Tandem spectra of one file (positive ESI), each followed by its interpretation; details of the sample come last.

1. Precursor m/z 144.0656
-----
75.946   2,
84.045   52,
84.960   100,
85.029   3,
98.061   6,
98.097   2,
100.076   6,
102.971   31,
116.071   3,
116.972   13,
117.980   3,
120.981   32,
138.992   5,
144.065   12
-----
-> Ion formula C6H10NO3+; adduct and structure open. A better scan would help confirm this. Some main peaks are unassigned, so the spectrum may be mixed. Eluted at 267 s.

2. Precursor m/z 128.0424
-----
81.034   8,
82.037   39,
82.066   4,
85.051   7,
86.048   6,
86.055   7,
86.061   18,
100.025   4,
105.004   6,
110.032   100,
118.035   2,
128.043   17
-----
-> Ion formula C6H7O3+; adduct and structure open. What was isolated is the M+1 isotope of that ion. Eluted at 269 s.

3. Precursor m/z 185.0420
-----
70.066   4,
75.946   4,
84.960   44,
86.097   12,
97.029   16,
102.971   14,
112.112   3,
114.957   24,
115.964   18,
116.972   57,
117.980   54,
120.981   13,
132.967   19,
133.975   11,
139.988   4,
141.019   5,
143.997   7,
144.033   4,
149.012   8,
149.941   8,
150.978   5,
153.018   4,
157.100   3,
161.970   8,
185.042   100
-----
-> Reads as inorganic or metal-containing ion. Eluted at 270 s.

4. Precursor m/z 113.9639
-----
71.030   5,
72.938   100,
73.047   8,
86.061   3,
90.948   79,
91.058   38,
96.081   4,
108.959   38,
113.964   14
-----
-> Reads as iron adduct ion (FeC2H4NO+). Eluted at 272 s.

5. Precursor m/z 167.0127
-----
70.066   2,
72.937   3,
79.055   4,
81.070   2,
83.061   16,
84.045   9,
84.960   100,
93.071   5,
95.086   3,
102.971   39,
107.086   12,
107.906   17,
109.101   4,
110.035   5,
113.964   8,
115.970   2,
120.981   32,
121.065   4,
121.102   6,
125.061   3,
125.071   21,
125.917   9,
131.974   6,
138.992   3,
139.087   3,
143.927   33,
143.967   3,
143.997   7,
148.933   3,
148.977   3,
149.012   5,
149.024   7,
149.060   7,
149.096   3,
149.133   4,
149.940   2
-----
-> No annotation. Eluted at 272 s.

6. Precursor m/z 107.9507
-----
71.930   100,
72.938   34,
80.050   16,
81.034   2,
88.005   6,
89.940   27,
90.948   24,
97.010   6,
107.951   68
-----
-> Reads as inorganic or metal-containing ion. Eluted at 273 s.

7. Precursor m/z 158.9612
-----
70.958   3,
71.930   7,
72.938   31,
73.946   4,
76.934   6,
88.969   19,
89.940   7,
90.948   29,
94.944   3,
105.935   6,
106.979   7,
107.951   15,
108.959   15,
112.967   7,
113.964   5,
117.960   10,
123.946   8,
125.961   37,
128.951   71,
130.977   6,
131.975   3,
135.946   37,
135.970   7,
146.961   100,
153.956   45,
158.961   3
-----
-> Reads as inorganic or metal-containing ion. Eluted at 274 s.

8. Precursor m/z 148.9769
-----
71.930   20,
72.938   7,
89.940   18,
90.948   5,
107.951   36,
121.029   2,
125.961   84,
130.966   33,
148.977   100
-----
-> Reads as inorganic or metal-containing ion. Eluted at 275 s.

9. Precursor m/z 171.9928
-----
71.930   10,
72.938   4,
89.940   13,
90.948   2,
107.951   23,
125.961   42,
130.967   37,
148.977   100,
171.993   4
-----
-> Reads as inorganic or metal-containing ion. Eluted at 275 s.

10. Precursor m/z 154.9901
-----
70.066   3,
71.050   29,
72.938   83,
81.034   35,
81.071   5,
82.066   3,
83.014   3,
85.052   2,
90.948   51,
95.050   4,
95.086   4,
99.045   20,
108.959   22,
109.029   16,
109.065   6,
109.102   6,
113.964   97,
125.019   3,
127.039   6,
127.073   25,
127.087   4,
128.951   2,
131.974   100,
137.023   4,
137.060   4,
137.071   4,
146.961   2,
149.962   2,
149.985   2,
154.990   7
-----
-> Reads as inorganic or metal-containing ion. Eluted at 277 s.

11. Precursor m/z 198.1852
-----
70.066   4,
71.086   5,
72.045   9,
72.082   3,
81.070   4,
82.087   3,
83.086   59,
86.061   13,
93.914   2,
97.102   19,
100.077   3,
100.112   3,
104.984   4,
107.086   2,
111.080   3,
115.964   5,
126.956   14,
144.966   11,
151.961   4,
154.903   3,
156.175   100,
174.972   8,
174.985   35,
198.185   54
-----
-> C12H24NO+; most likely C12H23NO as [M+H]+. No structure assigned. Eluted at 278 s.
Annotated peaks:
  198.185 precursor
  156.175 C10H22N+
  97.102 C7H13+
  86.061 C4H8NO+
  83.086 C6H11+
  72.045 C3H6NO+
  71.086 C5H11+
  70.066 C4H8N+
Structure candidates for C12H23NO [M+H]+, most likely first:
  N-[(E)-dec-2-enyl]acetamide, CCCCCCCC=CCNC(C)=O 14%
  other 86%

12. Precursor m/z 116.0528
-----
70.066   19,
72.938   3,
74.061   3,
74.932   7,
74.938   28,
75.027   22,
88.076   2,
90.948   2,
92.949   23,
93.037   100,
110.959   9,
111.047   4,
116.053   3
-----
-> Tentative composition C5H10NS+. This spectrum alone may not be enough to confirm it. Some main peaks are unassigned, so the spectrum may be mixed. Eluted at 279 s.

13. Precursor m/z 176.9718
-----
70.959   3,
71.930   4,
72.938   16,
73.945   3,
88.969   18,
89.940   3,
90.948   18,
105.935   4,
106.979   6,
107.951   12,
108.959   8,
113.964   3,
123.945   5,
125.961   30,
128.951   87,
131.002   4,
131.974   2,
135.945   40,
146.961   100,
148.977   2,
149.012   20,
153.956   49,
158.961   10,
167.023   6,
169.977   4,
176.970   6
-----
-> Reads as inorganic or metal-containing ion. Eluted at 279 s.

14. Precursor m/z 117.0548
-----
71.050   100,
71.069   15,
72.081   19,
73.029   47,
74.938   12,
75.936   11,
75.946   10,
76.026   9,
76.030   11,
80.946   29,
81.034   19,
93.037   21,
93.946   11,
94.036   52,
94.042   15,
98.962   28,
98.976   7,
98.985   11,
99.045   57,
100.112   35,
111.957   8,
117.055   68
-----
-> C5H9O3+; most likely C5H8O3 as [M+H]+. No structure assigned. Eluted at 280 s.

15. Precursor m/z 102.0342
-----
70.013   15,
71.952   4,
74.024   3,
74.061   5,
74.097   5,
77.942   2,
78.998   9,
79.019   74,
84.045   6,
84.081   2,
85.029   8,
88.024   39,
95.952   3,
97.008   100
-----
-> Not annotated. Eluted at 281 s.

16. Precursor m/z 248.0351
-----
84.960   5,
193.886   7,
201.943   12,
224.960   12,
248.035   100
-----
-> Reads as inorganic or metal-containing ion. Eluted at 281 s.

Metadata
Study design: Ocean sediments from the Arctic and the Gulf of Maine were profiled by untargeted metabolomics. The runs are single environmental samples with no treatment groups.
Run details: run type: blank; method: UHPLC Q Exactive Orbitrap
Project: Ocean Sediments
